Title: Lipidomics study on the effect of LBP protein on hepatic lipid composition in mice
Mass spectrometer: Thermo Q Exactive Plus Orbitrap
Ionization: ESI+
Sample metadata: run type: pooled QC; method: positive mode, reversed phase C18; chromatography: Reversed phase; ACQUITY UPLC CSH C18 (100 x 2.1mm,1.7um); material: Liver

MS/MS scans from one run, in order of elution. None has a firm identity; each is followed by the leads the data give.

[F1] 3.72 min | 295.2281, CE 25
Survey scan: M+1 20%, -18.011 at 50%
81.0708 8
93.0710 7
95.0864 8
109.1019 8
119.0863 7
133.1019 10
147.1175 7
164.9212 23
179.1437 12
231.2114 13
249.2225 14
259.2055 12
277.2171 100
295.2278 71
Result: The ion is C18H31O3+.

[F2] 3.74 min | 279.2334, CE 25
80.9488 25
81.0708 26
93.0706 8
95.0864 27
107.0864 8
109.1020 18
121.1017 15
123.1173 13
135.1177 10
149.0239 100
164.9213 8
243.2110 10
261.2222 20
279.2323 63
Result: Fragments with one fitting formula: 135.1177 C10H15+, 123.1173 C9H15+, 121.1017 C9H13+, 109.1020 C8H13+, 107.0864 C8H11+, 95.0864 C7H11+, 93.0706 C7H9+, 81.0708 C6H9+. The spectrum may be mixed.

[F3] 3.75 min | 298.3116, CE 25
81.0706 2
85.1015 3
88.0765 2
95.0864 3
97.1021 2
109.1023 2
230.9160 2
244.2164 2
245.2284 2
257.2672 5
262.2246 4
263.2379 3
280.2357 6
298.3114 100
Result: Ion formula probably C19H40NO+. The spectrum may be mixed.
